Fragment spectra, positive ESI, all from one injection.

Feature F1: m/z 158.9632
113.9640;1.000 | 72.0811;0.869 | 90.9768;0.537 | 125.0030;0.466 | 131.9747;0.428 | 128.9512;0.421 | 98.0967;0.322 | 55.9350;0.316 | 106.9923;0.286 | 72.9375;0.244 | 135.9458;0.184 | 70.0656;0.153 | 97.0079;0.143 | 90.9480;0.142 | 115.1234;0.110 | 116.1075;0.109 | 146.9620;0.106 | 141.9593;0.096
Unknown. It comes off at 194 s.

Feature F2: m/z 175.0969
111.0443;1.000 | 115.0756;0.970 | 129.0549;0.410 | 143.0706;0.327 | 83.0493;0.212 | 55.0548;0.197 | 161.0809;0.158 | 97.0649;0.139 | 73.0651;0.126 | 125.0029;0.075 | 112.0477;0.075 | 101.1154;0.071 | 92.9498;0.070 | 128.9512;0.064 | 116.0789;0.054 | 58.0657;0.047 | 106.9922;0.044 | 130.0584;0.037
[M+H]+ of C8H14O4, probably Dimethyl adipate, COC(=O)CCCCC(=O)OC. Likely class: Fatty Acyls. (p = 0.77). It comes off at 196 s.
Annotated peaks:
161.0809 = C7H13O4+ loss of CH2
143.0706 = C7H11O3+ loss of CH4O
129.0549 = C6H9O3+ loss of C2H6O
115.0756 = C6H11O2+ (*CCCCC(=O)OC)
111.0443 = C6H7O2+ loss of C2H8O2
97.0649 = C6H9O+ loss of C2H6O3
83.0493 = C5H7O+ loss of C3H8O3
73.0651 = C4H9O+
55.0548 = C4H7+
Ranked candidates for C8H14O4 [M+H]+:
Dimethyl adipate, COC(=O)CCCCC(=O)OC 0.77
other 0.23

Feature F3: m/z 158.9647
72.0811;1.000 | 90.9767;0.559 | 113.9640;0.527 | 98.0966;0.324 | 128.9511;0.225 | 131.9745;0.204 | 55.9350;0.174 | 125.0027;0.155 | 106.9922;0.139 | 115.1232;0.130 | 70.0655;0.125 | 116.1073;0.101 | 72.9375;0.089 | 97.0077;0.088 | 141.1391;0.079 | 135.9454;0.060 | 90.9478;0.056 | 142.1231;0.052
Likely inorganic or metal-containing ion. A better scan would help confirm this. (p = 0.78). It comes off at 225 s.

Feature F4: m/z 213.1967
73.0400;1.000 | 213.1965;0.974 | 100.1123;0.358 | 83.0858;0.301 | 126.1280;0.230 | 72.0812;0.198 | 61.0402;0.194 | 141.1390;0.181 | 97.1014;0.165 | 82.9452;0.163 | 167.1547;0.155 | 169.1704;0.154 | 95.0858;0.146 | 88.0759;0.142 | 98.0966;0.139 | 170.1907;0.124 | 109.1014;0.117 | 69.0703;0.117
C12H25N2O+; most likely C12H24N2O as [M+H]+. No structure assigned. (p = 0.86). It comes off at 222 s.
Annotated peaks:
213.1965 = precursor
170.1907 = C11H24N+ loss of HNCO
169.1704 = C10H21N2+ loss of C2H4O
167.1547 = C10H19N2+ loss of C2H6O
141.1390 = C8H17N2+ loss of C4H8O
126.1280 = C8H16N+ loss of C4H9NO
109.1014 = C8H13+
100.1123 = C6H14N+
98.0966 = C6H12N+
97.1014 = C7H13+
95.0858 = C7H11+
88.0759 = C4H10NO+
83.0858 = C6H11+
73.0400 = C2H5N2O+
72.0812 = C4H10N+
69.0703 = C5H9+

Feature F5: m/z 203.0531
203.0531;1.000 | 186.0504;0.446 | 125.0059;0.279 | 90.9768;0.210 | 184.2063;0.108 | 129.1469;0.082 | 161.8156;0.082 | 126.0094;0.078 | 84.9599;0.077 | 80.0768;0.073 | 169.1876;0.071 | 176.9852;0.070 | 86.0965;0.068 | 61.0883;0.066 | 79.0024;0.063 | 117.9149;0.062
Losses from the precursor: C6H6 to 125.0059. It comes off at 226 s.

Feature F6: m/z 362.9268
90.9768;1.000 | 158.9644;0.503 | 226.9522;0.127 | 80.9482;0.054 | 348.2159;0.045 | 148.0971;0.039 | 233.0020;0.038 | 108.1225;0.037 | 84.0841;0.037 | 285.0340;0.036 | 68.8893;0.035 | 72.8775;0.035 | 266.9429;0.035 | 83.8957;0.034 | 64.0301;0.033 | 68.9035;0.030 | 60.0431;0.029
Probably not a sample metabolite as such: salt cluster ion, C5H5O10Na6+. (p = 0.94). It comes off at 215 s.

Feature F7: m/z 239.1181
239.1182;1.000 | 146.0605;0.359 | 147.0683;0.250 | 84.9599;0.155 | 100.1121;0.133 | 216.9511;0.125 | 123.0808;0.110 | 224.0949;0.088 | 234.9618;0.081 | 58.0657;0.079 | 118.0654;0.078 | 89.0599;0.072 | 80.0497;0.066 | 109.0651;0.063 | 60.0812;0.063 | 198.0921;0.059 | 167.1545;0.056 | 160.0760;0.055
Tentative composition C15H15N2O+. A better scan would help confirm this. (p = 0.84). It comes off at 195 s.
Annotated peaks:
239.1182 = precursor
224.0949 = C14H12N2O+•
198.0921 = C13H12NO+ loss of C2H3N
160.0760 = C10H10NO+ loss of C5H5N
147.0683 = C9H9NO+•
146.0605 = C9H8NO+ loss of C6H7N
123.0808 = C8H11O+
118.0654 = C8H8N+
109.0651 = C7H9O+
80.0497 = C5H6N+
58.0657 = C3H8N+

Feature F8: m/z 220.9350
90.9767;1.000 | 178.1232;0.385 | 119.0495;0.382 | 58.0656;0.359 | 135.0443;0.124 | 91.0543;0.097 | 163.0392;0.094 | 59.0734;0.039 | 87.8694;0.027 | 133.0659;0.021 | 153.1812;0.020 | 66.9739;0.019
No annotation. It comes off at 221 s.

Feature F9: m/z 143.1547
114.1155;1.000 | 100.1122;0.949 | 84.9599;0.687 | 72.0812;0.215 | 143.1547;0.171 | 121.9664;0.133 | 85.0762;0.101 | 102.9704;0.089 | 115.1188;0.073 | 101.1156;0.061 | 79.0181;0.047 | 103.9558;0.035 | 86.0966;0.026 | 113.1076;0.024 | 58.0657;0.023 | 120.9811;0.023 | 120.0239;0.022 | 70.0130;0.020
C8H19N2+; most likely C8H18N2 as [M+H]+. No structure assigned. (p = 0.75). It comes off at 222 s.
Annotated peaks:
143.1547 = precursor
100.1122 = C6H14N+ loss of C2H5N
85.0762 = C4H9N2+ loss of C4H10
72.0812 = C4H10N+ loss of C4H9N

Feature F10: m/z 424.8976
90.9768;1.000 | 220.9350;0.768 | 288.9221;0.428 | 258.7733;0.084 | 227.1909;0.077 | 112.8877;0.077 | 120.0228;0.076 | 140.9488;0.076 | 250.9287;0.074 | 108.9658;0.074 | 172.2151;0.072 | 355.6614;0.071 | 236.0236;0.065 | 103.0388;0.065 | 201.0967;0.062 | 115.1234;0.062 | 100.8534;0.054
Low-mass fragments fit 115.1234 C6H15N2+, 103.0388 C4H7O3+. It comes off at 203 s.

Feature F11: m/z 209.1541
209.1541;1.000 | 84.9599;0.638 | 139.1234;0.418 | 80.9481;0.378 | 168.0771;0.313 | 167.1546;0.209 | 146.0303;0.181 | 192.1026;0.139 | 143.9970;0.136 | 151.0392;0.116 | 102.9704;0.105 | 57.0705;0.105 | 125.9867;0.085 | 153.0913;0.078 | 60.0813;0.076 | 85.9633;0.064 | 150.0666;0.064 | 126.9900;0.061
Tentative composition C13H21O2+. A better scan would help confirm this. Much of the strong signal is not assigned to this ion. It comes off at 224 s.

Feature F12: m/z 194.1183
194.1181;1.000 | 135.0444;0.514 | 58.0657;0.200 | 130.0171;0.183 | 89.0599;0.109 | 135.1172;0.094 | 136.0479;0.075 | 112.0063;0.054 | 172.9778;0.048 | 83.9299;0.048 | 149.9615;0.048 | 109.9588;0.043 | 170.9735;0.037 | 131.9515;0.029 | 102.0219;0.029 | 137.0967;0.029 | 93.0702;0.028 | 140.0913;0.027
Tentative composition C11H16NO2+. (p = 0.62). It comes off at 209 s.
Annotated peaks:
194.1181 = precursor
137.0967 = C9H13O+ loss of C2H3NO
135.1172 = C10H15+ loss of CHNO2
135.0444 = C8H7O2+ loss of C3H9N
93.0702 = C7H9+
58.0657 = C3H8N+
Ranked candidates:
(3-carboxyphenyl)methyl-trimethylazanium, C[N+](C)(C)Cc1cccc(C(=O)O)c1 as [M]+ 0.34
(4-carboxyphenyl)methyl-trimethylazanium, C[N+](C)(C)Cc1ccc(C(=O)O)cc1 as [M]+ 0.12
1,3-Benzodioxolylbutanamine, CCC(N)Cc1ccc2c(c1)OCO2 as [M+H]+ 0.05
other 0.49

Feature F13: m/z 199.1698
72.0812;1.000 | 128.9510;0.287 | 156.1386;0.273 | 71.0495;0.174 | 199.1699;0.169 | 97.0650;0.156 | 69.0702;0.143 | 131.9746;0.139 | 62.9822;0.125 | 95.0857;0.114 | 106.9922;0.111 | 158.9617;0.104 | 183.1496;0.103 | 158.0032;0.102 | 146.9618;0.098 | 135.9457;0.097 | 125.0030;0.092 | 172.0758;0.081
Tentative composition C12H23O2+. Much of the strong signal is not assigned to this ion. It comes off at 191 s.

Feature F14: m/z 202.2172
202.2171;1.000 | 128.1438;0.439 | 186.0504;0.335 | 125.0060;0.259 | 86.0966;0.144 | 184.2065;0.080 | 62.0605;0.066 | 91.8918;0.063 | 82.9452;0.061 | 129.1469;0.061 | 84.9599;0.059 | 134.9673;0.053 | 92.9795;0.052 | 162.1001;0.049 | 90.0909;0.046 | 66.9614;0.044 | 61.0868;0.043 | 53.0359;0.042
C12H28NO+; most likely C12H27NO as [M+H]+. No structure assigned. It comes off at 225 s.

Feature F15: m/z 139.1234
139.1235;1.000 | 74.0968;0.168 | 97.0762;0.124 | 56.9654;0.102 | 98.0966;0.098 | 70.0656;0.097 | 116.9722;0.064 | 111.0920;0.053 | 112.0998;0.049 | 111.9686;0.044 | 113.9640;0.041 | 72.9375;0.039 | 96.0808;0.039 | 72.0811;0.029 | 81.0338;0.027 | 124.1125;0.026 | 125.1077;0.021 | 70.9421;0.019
Tentative composition C8H15N2+. This spectrum alone may not be enough to confirm it. (p = 0.73). It comes off at 205 s.
Annotated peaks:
139.1235 = precursor
125.1077 = C7H13N2+ loss of CH2
111.0920 = C6H11N2+ loss of C2H4
98.0966 = C6H12N+ loss of C2H3N
97.0762 = C5H9N2+ loss of C3H6
96.0808 = C6H10N+ loss of C2H5N
74.0968 = C4H12N+ loss of C4H3N
72.0811 = C4H10N+ loss of C4H5N
70.0656 = C4H8N+ loss of C4H7N

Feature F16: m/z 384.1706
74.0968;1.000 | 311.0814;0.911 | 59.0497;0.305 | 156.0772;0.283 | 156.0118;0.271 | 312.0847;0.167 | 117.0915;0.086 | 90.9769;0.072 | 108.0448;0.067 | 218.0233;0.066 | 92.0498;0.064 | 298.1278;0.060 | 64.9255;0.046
Low-mass fragments fit 156.0772 C6H10N3O2+, 117.0915 C6H13O2+, 108.0448 C6H6NO+, 92.0498 C6H6N+, 74.0968 C4H12N+, 59.0497 C3H7O+. Tentative formulas, best first: C16H26N5O4S+ 0.15; C24H22N3O2+ 0.10. It comes off at 205 s.

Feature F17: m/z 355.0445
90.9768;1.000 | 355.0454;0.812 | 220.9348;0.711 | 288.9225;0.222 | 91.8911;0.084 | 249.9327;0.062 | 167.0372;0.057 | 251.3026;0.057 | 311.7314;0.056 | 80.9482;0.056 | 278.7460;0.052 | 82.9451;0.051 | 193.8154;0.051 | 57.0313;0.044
Likely inorganic or metal-containing ion. (p = 0.80). It comes off at 205 s.

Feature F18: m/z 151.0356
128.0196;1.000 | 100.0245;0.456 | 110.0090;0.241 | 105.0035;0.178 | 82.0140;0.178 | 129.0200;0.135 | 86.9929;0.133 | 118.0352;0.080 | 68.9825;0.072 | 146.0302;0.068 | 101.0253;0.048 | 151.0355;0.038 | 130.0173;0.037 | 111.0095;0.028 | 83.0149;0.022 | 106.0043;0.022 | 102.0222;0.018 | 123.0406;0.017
Probably not a sample metabolite as such: magnesium adduct ion, MgC5H7N2O2+. (p = 0.79). It comes off at 201 s.

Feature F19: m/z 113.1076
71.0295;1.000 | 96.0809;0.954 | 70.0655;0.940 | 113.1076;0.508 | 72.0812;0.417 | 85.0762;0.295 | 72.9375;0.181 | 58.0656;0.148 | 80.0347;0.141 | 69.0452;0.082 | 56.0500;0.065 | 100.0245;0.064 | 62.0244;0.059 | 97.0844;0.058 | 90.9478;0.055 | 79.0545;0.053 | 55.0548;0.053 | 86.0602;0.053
Composition C6H13N2+; not identified further. (p = 1.00). It comes off at 206 s.
Annotated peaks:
113.1076 = precursor
96.0809 = C6H10N+ loss of NH3
85.0762 = C4H9N2+ loss of C2H4
72.0812 = C4H10N+ loss of C2H3N
70.0655 = C4H8N+ loss of C2H5N
69.0452 = C3H5N2+ loss of C3H8
58.0656 = C3H8N+ loss of C3H5N
56.0500 = C3H6N+ loss of C3H7N
55.0548 = C4H7+ loss of C2H6N2

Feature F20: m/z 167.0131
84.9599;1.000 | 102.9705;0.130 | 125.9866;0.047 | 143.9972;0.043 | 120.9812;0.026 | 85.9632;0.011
Likely inorganic or metal-containing ion. (p = 0.80). It comes off at 200 s.

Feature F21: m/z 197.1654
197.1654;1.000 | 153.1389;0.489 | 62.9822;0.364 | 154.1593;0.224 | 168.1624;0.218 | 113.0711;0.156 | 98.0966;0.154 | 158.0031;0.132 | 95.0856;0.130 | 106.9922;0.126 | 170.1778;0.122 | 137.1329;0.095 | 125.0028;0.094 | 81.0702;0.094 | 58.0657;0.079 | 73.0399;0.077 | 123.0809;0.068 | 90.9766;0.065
Tentative composition C11H21N2O+. (p = 0.70). It comes off at 226 s.
Annotated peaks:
197.1654 = precursor
154.1593 = C10H20N+ loss of HNCO
153.1389 = C9H17N2+ loss of C2H4O
137.1329 = C10H17+ loss of CH4N2O
123.0809 = C8H11O+ loss of C3H10N2
113.0711 = C5H9N2O+ loss of C6H12
98.0966 = C6H12N+ loss of C5H9NO
95.0856 = C7H11+
81.0702 = C6H9+
73.0399 = C2H5N2O+
58.0657 = C3H8N+
Ranked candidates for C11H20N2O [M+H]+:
CC(C)=CCCC(C)=CCNC(N)=O (in silico) 0.15
other 0.85

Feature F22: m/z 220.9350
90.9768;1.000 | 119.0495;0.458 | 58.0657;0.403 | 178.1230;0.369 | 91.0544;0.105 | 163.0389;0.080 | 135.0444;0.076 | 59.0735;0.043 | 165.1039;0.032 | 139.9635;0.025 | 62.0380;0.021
No confident match or formula. It comes off at 198 s.

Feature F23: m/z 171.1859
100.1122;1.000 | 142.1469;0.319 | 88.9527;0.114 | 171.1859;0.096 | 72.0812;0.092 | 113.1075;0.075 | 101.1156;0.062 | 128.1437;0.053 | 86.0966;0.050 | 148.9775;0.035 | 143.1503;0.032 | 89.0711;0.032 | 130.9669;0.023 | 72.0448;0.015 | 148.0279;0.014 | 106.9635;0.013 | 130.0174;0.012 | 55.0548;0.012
C10H23N2+; most likely C10H22N2 as [M+H]+. No structure assigned. (p = 0.89). It comes off at 207 s.
Annotated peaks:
171.1859 = precursor
128.1437 = C8H18N+ loss of C2H5N
113.1075 = C6H13N2+ loss of C4H10
100.1122 = C6H14N+ loss of C4H9N
86.0966 = C5H12N+ loss of C5H11N
72.0812 = C4H10N+ loss of C6H13N
Ranked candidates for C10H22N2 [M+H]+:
N,N,N',N'-tetraethylethene-1,2-diamine, CCN(C=CN(CC)CC)CC 0.17
other 0.83

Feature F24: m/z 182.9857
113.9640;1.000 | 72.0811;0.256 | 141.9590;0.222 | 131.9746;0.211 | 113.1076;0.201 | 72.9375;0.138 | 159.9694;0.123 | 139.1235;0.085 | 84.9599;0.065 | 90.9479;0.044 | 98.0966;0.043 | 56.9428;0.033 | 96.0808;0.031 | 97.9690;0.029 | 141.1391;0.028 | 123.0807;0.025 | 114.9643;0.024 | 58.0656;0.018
Likely inorganic or metal-containing ion. (p = 0.80). It comes off at 221 s.

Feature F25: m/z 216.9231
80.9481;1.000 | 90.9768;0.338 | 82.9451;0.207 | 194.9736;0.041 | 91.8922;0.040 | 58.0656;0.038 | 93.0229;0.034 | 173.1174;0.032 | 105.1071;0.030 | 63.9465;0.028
Probably not a sample metabolite as such: salt cluster ion, C2O2ClF3Na3+. (p = 0.97). It comes off at 228 s.

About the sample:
Mass spectrometer: Q Exactive
Sample metadata: run type: blank
Data set: U19 T1000 Serum Untargeted Metabolomics
Keywords: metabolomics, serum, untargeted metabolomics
